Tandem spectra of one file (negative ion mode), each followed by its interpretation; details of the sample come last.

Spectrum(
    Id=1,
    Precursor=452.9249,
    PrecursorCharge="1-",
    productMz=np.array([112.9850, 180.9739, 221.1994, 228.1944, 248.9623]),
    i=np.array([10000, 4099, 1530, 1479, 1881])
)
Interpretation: Likely inorganic or metal-containing ion. RT = 17.6 min CE 25.

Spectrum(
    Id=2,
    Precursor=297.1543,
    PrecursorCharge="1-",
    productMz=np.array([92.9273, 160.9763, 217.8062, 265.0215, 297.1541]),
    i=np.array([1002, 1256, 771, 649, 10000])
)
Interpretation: Likely inorganic or metal-containing ion. A better scan would help confirm this. RT = 17.7 min CE 25.

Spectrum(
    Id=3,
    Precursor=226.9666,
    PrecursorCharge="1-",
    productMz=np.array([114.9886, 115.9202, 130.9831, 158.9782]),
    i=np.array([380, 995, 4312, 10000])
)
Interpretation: Likely inorganic or metal-containing ion. RT = 17.7 min CE 25.

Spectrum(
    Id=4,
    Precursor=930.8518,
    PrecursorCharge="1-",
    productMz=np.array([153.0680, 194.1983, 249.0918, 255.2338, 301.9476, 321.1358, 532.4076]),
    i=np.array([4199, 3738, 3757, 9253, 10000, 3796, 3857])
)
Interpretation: Best ion formula, uncertain: C59H112NO6-. A better scan would help confirm this. Some main peaks are unassigned, so the spectrum may be mixed. The spectrum may be mixed. RT = 17.6 min CE 25.

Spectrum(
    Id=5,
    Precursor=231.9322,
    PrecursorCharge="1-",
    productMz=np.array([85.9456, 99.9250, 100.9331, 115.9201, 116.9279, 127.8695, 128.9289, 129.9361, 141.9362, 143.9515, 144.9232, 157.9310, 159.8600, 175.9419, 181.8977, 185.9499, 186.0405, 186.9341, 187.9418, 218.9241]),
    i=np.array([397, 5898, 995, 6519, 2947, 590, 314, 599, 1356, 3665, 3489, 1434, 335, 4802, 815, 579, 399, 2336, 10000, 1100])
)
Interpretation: Likely inorganic or metal-containing ion. RT = 17.7 min CE 25.

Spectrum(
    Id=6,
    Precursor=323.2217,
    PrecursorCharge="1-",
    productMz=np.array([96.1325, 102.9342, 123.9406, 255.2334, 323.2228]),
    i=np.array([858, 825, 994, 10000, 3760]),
    annotation=["", "", "", "C16H31O2- (CHNaO2 lost)", "C17H32NaO4- precursor"]
)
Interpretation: Best ion formula, uncertain: C17H32NaO4-. Another ion of the same compound would help confirm this. RT = 17.7 min CE 25.

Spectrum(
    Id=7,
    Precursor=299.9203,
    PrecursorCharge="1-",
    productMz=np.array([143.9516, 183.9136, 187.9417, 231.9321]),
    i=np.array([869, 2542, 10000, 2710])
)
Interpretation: Likely inorganic or metal-containing ion. RT = 17.7 min CE 25.

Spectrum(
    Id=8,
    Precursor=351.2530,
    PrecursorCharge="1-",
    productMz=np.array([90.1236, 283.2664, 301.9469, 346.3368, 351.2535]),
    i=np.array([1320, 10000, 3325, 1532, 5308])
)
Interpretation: Best ion formula, uncertain: C19H36NaO4-. Another ion of the same compound would help confirm this. RT = 17.7 min CE 25.

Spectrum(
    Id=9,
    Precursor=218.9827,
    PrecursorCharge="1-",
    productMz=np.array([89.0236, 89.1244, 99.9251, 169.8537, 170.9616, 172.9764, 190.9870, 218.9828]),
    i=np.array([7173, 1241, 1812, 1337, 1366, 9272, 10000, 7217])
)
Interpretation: Likely inorganic or metal-containing ion. RT = 17.6 min CE 25.

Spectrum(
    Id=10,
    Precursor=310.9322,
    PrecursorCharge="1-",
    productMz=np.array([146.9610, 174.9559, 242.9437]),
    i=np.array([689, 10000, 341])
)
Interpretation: Likely inorganic or metal-containing ion. RT = 17.7 min CE 25.

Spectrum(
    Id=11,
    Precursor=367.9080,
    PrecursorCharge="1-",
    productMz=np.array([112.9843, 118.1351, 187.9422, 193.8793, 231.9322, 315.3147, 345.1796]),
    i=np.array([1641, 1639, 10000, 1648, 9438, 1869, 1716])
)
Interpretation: Likely inorganic or metal-containing ion. RT = 17.6 min CE 25.

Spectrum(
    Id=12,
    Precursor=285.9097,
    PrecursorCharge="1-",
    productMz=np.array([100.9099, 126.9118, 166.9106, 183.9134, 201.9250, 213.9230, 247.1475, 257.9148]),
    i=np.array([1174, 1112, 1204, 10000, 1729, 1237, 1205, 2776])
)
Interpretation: Likely inorganic or metal-containing ion. RT = 17.7 min CE 25.

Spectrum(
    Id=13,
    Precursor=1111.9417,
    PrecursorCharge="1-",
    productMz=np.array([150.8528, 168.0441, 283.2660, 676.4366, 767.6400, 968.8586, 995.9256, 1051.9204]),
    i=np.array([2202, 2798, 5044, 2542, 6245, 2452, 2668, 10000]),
    annotation=["", "C4H11NO4P-", "C18H35O2-", "", "", "C62H115NO4P-", "", "C63H124N2O7P- (C2H4O2 lost)"]
)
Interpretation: Best ion formula, uncertain: C65H128N2O9P-. RT = 17.6 min CE 25.
Chance of each structure for C64H127N2O7P [M+HCOO]-: 25% CCCCCCCCCCCCC=CC(OC(=O)CCCCCCCCCCCCCCCCC)C(COP(=O)([O-])OCC[N+](C)(C)C)NC(=O)CCCCCCCCCCCCCCCCCCCCCCC | 75% not listed

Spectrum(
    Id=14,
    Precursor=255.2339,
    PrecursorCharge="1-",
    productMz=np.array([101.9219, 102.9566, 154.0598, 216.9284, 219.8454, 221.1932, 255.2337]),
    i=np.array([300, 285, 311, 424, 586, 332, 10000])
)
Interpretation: Best ion formula, uncertain: C16H31O2-. RT = 17.7 min CE 25.

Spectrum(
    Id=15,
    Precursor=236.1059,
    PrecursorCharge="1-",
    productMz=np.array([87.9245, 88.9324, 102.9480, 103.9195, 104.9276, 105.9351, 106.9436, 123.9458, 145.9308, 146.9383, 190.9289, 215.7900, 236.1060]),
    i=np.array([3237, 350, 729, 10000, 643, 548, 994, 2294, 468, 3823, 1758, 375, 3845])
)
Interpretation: Likely inorganic or metal-containing ion. The spectrum may be mixed. RT = 17.7 min CE 25.

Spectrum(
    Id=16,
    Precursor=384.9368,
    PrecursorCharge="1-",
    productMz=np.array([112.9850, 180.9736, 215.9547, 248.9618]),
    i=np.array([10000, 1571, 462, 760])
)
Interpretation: Reads as salt cluster ion (C6O6F9Na2-). RT = 17.7 min CE 25.

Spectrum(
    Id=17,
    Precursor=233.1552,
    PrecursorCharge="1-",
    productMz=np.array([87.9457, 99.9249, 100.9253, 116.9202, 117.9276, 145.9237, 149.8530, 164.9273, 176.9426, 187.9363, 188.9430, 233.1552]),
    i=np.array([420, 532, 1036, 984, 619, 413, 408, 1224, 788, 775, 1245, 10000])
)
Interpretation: Likely inorganic or metal-containing ion. RT = 17.6 min CE 25.

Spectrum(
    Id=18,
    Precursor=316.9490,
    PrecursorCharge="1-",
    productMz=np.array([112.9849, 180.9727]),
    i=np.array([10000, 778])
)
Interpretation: Reads as salt cluster ion (C5HO6F6Na2-). RT = 17.7 min CE 25.

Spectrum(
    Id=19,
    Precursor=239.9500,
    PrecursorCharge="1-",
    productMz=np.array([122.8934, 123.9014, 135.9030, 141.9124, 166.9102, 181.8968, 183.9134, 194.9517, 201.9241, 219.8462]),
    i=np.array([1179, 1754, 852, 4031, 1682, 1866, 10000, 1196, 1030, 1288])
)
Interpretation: Likely inorganic or metal-containing ion. RT = 17.7 min CE 25.

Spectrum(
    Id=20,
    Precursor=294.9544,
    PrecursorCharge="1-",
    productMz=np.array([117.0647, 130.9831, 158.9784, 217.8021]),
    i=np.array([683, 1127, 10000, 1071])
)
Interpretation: Likely inorganic or metal-containing ion. RT = 17.6 min CE 25.

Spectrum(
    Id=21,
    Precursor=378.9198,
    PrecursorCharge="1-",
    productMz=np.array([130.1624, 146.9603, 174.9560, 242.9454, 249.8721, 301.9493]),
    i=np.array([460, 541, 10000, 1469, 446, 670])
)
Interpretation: Likely inorganic or metal-containing ion. RT = 17.6 min CE 25.

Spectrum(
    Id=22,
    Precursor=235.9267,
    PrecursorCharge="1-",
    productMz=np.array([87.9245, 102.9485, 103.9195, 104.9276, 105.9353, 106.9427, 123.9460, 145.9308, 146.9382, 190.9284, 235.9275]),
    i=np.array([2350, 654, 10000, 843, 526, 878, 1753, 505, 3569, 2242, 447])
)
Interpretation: Likely inorganic or metal-containing ion. RT = 17.7 min CE 25.

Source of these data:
Species: Homo sapiens
Mass spectrometer: ABI Sciex 6600 TripleTOF
Strain: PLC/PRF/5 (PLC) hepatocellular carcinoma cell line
Material: Cultured cells
Genotype: circLARP2 knockout
Run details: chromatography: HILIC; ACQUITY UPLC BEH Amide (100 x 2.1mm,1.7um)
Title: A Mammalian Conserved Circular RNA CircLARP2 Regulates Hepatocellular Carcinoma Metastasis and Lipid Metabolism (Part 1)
